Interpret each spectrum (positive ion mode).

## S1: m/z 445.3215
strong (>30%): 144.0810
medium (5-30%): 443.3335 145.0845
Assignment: Ion formula probably C30H41N2O+. This ion alone may not settle the call. Retention 8.5 min.
Assigned peaks: 144.0810 = C10H10N+

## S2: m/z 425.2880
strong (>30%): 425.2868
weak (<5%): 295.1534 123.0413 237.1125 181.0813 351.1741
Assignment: Ion C22H42NaO6+, likely [M+Na]+ of C22H42O6; structure open. Retention 8.6 min.

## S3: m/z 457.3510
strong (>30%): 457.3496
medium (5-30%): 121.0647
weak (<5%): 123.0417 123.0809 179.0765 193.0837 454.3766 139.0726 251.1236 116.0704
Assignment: By mass alone: 123.0809 C8H11O+, 116.0704 C5H10NO2+. Retention 8.6 min.

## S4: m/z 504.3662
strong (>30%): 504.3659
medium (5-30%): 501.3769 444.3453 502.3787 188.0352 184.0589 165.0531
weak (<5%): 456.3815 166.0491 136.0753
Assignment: Composition C28H51NNaO5+; not identified further. This ion alone may not settle the call. Retention 9.1 min.

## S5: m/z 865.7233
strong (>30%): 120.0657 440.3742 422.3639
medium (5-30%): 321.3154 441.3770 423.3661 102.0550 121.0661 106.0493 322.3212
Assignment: By mass alone: 120.0657 C4H10NO3+, 106.0493 C3H8NO3+, 102.0550 C4H8NO2+. Retention 9.1 min.

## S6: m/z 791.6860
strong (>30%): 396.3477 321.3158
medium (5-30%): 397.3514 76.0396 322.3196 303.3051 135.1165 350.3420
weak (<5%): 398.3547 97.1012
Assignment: The ion at 396.3477 would be the monomer if this is a proton-bound dimer. By mass alone: 135.1165 C10H15+, 76.0396 C2H6NO2+. Retention 9.4 min.

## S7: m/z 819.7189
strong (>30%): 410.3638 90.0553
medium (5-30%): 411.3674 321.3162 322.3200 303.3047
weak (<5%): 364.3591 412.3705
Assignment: Tentatively the lipid FA 22:1 amide of alanine (C25H47NO3, [2M+H]+). This ion alone may not settle the call. Retention 9.5 min.
Assigned peaks: 90.0553 = C3H8NO2+; 303.3047 = C22H39+; 321.3162 = C22H41O+; 364.3591 = C24H46NO+; 410.3638 = C25H48NO3+

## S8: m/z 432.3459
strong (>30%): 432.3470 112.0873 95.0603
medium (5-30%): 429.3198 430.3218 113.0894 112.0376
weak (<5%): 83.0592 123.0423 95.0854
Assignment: Composition C25H47NNaO3+; not identified further. This ion alone may not settle the call. Retention 9.5 min.

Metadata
Instrument: maXis
Run type: standard
Material: synthetic N-acyl amide mixture from C22:1 fatty acid
Method: LC-MS/MS positive mode, maXis Q-ToF
Dataset: Synthetic mixtures of acyl amides
Keywords: acyl amides, lipid
